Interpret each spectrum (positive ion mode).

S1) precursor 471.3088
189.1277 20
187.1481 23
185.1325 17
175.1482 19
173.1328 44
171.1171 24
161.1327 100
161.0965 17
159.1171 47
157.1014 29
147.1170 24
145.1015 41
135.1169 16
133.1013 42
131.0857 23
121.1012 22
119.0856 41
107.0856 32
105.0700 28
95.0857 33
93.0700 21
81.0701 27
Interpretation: C29H43O5+; most likely C29H42O5 as [M+H]+. No structure assigned. RT = 214 s

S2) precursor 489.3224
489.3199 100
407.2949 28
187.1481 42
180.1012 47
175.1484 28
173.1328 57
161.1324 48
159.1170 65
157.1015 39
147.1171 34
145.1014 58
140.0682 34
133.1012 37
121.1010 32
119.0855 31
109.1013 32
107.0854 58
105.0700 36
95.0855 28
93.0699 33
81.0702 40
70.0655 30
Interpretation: Low-mass fragments fit 159.1170 C12H15+, 145.1014 C11H13+, 107.0854 C8H11+. RT = 211 s

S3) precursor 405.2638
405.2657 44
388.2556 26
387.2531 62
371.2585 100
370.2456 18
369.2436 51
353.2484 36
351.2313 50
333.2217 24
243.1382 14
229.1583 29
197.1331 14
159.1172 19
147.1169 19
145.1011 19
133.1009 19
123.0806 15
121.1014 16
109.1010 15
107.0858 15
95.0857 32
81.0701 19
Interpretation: Losses from the precursor: H2O to 387.2531, 2 H2O to 369.2436, 3 H2O to 351.2313. Composition C24H37O5+; not identified further. Class: Steroids and steroid derivatives. RT = 211 s

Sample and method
Organism or sample type: Mus musculus
Mass spectrometer: QExactive
Sample metadata: strain: DBA/2J; material: feces; time: 2 weeks
Study: Mouse Paroxetine administration
Keywords: fecal metabolome, paroxetine, mouse
